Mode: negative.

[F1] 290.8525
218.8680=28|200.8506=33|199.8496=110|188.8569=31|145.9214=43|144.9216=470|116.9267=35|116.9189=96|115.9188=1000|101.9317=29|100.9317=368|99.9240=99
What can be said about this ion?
Reads as inorganic or metal-containing ion. Retention time: 13.8 min. CE 30.

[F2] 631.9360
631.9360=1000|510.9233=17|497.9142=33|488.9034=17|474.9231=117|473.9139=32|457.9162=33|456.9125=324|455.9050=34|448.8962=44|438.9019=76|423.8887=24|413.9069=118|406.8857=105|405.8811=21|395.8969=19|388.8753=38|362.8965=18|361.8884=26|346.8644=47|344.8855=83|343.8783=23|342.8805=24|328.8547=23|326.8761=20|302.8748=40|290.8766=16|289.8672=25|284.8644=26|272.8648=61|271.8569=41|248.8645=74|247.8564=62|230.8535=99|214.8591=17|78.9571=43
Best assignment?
Reads as inorganic or metal-containing ion. Retention time: 13.9 min. CE 30.

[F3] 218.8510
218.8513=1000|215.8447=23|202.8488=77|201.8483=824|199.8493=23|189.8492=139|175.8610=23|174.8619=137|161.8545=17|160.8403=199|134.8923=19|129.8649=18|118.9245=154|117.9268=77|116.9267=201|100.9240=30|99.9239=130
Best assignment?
Reads as inorganic or metal-containing ion. Retention time: 13.8 min. CE 30.

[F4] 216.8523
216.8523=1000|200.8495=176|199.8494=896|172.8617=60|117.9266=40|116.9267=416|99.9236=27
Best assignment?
Reads as inorganic or metal-containing ion. Retention time: 13.8 min. CE 30.

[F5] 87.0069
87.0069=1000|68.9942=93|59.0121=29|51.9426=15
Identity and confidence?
Reads as inorganic or metal-containing ion. This scan alone may not settle the call. Retention time: 13.8 min. CE 30.

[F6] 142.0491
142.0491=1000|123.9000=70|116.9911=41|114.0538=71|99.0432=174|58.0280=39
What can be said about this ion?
Losses from the precursor: CO to 114.0538, HNCO to 99.0432. No confident formula. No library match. Retention time: 14.0 min. CE 30.

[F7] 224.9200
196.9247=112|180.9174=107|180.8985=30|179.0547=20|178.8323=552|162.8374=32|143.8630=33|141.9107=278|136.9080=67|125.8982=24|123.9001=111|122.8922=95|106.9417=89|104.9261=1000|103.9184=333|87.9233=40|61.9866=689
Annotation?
Reads as inorganic or metal-containing ion. The spectrum may be mixed. Retention time: 14.0 min. CE 30.

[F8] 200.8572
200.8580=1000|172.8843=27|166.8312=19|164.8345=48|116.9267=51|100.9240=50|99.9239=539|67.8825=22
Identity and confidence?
Reads as inorganic or metal-containing ion. Retention time: 13.8 min. CE 30.

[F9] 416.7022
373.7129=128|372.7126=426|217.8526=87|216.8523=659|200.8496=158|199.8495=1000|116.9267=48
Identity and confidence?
Reads as inorganic or metal-containing ion. Retention time: 13.8 min. CE 30.

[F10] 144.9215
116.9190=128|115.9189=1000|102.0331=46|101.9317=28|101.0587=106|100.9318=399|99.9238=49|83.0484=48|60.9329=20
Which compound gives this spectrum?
Reads as inorganic or metal-containing ion. Retention time: 13.8 min. CE 30.

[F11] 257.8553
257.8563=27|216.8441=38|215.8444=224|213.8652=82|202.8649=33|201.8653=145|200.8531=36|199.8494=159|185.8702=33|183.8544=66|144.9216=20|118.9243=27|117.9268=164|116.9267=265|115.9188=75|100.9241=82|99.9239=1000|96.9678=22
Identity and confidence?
Reads as inorganic or metal-containing ion. Retention time: 13.8 min. CE 30.

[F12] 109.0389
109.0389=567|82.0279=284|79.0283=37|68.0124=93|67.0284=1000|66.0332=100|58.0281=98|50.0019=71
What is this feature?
Losses from the precursor: HCN to 82.0279, C2H2O to 67.0284. No confident formula. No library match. Retention time: 14.0 min. CE 30.

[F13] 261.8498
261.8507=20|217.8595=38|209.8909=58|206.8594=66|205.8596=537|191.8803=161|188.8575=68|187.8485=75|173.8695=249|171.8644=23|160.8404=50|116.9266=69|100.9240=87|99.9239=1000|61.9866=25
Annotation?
Reads as inorganic or metal-containing ion. Retention time: 13.9 min. CE 30.

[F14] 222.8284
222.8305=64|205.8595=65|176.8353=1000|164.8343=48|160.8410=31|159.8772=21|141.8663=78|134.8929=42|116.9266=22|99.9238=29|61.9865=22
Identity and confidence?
Reads as inorganic or metal-containing ion. Retention time: 13.8 min. CE 30.

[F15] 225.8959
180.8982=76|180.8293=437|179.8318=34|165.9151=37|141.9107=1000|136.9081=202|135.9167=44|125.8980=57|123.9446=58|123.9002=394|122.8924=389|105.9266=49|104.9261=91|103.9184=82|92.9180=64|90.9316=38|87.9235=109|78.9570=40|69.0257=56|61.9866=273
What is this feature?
Reads as inorganic or metal-containing ion. Retention time: 14.0 min. CE 30.

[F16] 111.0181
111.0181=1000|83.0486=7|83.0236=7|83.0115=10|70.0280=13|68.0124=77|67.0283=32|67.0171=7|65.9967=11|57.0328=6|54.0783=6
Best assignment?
Losses from the precursor: HNCO to 68.0124, CO2 to 67.0283, CH3NO to 65.9967. No confident formula. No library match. Retention time: 14.0 min. CE 30.

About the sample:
Source: Homo sapiens
Study design: Human colorectal cancer RKO cells stably expressing negative control or SIRT3-targeting shRNA were compared by untargeted metabolomics. Cells were treated with nicotinamide and deprived of pyruvate for 72 h to study how SIRT3 affects cell metabolism.
Method: negative mode, HSS T3 reversed phase
Treatment: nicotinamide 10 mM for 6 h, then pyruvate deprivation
Genotype: SIRT3 knockdown (shSIRT3)
Strain: RKO
Material: colorectal cancer cells
Time: 72 h pyruvate deprivation
Dataset: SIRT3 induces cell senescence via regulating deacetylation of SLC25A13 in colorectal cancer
